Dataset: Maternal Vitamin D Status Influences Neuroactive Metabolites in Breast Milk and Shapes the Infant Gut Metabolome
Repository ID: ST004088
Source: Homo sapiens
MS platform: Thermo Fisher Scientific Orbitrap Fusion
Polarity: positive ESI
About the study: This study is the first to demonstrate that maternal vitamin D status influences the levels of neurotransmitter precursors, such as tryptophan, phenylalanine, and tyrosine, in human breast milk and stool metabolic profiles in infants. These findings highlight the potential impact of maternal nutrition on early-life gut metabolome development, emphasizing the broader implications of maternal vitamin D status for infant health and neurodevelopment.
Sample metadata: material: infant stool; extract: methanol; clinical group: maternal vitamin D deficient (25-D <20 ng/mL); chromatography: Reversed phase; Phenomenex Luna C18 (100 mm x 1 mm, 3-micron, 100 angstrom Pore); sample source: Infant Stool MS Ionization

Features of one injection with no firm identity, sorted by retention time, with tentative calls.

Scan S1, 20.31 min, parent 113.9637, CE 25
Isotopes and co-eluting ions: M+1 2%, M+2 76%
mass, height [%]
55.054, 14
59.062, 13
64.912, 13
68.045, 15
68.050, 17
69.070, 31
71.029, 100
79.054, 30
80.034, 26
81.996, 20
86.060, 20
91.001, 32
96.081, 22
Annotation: No confident formula. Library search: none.

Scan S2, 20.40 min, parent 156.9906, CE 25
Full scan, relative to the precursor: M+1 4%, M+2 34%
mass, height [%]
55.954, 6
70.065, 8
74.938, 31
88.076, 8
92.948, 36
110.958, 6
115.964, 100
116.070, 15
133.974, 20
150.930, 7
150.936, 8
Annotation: Reads as inorganic or metal-containing ion.

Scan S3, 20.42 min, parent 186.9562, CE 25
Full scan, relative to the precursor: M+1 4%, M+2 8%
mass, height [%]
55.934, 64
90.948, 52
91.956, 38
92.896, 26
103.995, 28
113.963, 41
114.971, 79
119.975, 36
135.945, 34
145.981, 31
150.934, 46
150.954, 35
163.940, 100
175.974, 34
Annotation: Reads as inorganic or metal-containing ion.

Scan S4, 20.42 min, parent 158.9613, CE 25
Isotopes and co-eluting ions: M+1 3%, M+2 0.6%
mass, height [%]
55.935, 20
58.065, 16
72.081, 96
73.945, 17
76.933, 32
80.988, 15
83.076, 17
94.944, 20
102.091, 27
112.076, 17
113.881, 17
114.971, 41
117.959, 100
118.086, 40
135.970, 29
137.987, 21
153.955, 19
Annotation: Reads as inorganic or metal-containing ion.

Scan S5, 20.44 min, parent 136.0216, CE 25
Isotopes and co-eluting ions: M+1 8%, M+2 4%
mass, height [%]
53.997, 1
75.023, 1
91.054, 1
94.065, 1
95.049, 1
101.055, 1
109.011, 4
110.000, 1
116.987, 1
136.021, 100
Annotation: Composition C7H6NS+; not identified further.

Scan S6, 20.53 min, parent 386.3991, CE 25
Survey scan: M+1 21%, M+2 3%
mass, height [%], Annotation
81.070, 5, C6H9+
91.881, 4, 
91.956, 4, 
95.086, 7, C7H11+
99.008, 4, 
121.101, 4, C9H13+
127.907, 4, 
129.054, 5, 
145.049, 5, 
147.065, 6, 
148.028, 4, 
202.078, 11, 
229.062, 5, 
337.252, 8, 
338.379, 13, C23H48N+ loss of CH4O2
350.379, 14, C24H48N+ loss of 2 H2O
365.029, 5, 
368.389, 93, C24H50NO+ loss of H2O
369.280, 37, 
369.392, 16, 
386.400, 100, C24H52NO2+ (precursor)
Annotation: Ion formula probably C24H52NO2+.

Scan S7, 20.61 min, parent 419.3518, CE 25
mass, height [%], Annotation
70.050, 9, 
71.086, 58, C5H11+
85.101, 38, C6H13+
109.101, 19, C8H13+
127.112, 25, C8H15O+
135.117, 9, C10H15+
149.023, 86, 
202.078, 24, 
203.179, 10, C15H23+
255.211, 12, 
360.144, 9, 
365.321, 32, C27H41+ loss of 3 H2O
367.290, 10, 
383.331, 100, C27H43O+ loss of 2 H2O
384.334, 17, 
Annotation: Ion formula probably C27H47O3+. Likely class: Steroids and steroid derivatives. The spectrum may be mixed.
Possible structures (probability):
  7alpha,12alpha-dihydroxy-5beta-cholestan-3-one, CC(C)CCCC(C)C1CCC2C3C(O)CC4CC(=O)CCC4(C)C3CC(O)C12C as [M+H]+ (8%)
  CC(C)CCCC(C)C1CCC2C3C(O)C4OC45CC(O)CCC5(C)C3CCC12C as [M+H]+ (7%)
  Cholestane-3,7,12,25-tetrol, CC(CCCC(C)(C)O)C1CCC2C3C(O)CC4CC(O)CCC4(C)C3CC(O)C12C as [M+H-H2O]+ (6%)
  not listed (79%)

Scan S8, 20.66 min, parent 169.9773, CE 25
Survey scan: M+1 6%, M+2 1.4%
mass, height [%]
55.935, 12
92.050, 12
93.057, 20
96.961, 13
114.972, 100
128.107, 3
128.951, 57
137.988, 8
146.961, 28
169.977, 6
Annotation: Reads as inorganic or metal-containing ion.

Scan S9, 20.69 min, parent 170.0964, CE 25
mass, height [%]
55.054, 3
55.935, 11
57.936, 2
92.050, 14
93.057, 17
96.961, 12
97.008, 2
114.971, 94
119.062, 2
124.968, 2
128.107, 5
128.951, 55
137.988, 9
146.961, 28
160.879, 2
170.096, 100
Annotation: Composition C12H12N+; not identified further. Some main peaks are unassigned, so the spectrum may be mixed. The spectrum may be mixed.

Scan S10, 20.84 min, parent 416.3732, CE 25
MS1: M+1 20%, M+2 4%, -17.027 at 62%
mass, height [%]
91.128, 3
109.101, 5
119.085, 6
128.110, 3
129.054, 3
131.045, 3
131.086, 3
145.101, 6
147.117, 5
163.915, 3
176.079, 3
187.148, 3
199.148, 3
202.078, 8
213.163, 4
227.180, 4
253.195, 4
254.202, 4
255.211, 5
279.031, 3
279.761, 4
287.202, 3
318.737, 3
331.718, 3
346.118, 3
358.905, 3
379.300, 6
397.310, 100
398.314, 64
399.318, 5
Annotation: Ion formula probably C24H50NO4+. A better scan would help confirm this. Some main peaks are unassigned, so the spectrum may be mixed.

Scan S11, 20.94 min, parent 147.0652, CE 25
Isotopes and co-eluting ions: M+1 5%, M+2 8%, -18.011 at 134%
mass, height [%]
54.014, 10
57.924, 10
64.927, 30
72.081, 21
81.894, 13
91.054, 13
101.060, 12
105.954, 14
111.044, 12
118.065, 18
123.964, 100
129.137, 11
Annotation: Composition C6H11O4+; not identified further. Some main peaks are unassigned, so the spectrum may be mixed.

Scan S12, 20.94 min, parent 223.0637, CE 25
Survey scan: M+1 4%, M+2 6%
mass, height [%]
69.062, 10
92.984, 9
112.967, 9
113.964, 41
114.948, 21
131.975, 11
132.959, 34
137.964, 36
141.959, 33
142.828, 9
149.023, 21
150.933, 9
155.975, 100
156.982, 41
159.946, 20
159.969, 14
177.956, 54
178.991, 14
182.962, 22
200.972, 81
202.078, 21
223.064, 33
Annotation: Reads as inorganic or metal-containing ion.

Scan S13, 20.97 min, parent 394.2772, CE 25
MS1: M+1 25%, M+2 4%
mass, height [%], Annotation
67.054, 4, C5H7+
69.070, 18, C5H9+
76.022, 4, C2H6NS+
81.070, 75, C6H9+
83.086, 10, C6H11+
93.070, 17, C7H9+
95.085, 60, C7H11+
97.101, 8, C7H13+
101.901, 4, 
105.070, 4, C8H9+
107.086, 29, C8H11+
109.101, 56, C8H13+
119.085, 7, C9H11+
121.101, 48, C9H13+
122.027, 100, C3H8NO2S+
123.117, 42, C9H15+
133.101, 8, C10H13+
135.117, 33, C10H15+
137.132, 25, C10H17+
147.117, 8, C11H15+
149.132, 48, C11H17+
150.027, 5, 
150.136, 4, 
161.132, 10, C12H17+
163.148, 22, C12H19+
175.148, 7, C13H19+
177.164, 12, C13H21+
189.163, 9, C14H21+
191.180, 16, C14H23+
202.078, 8, 
203.180, 10, C15H23+
205.195, 5, C15H25+
217.195, 15, C16H25+
273.258, 15, C20H33+
376.260, 6, 
394.276, 8, C23H40NO2S+ (precursor)
Annotation: [M+H]+ of C23H39NO2S; best candidate, uncertain: S-geranylgeranyl-cysteine, CC(C)=CCCC(C)=CCCC(C)=CCCC(C)=CCSCC(N)C(=O)O. Likely class: Prenol lipids.
Possible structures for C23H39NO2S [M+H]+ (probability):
  S-geranylgeranyl-cysteine, CC(C)=CCCC(C)=CCCC(C)=CCCC(C)=CCSCC(N)C(=O)O (58%)
  CC(C)=CCCC(C)=CCC(C=C(C)CCC=C(C)C)SCC(N)C(=O)O (6%)
  CC(C)=CCCC(C)=CCCC(C)=CCCC(C)=CCNC(CS)C(=O)O (5%)
  CC(C)=CCCC(C)=CCCC(C)=CCCC(C)=CCOC(=O)C(N)CS (3%)
  not listed (28%)

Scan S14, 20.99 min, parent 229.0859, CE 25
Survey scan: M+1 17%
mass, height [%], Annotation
55.934, 10, 
61.010, 4, 
90.948, 8, 
91.956, 6, 
95.049, 4, C6H7O+
95.086, 5, 
105.033, 41, C7H5O+
113.964, 5, 
114.971, 30, 
118.943, 4, 
135.945, 5, 
136.953, 3, 
137.987, 11, 
140.933, 3, 
151.039, 100, C8H7O3+ loss of C6H6
152.042, 6, 
159.969, 5, 
163.940, 22, 
181.951, 39, 
186.956, 26, 
193.050, 4, 
202.078, 8, 
204.967, 12, 
229.086, 74, C14H13O3+ (precursor)
Annotation: Likely oxybenzone, COc1ccc(C(=O)c2ccccc2)c(O)c1 or a close isomer (C14H12O3, [M+H]+). Likely class: Benzene and substituted derivatives.
Possible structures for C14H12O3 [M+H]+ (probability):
  oxybenzone, COc1ccc(C(=O)c2ccccc2)c(O)c1 (47%)
  not listed (53%)

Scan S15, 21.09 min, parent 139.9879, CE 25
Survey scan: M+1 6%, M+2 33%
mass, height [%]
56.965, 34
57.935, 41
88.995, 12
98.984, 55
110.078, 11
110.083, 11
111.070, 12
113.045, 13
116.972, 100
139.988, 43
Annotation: Reads as inorganic or metal-containing ion.

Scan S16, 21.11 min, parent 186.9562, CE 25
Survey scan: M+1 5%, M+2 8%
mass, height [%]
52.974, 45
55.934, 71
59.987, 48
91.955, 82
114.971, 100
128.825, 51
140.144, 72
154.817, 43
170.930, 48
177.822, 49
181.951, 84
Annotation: Reads as inorganic or metal-containing ion.
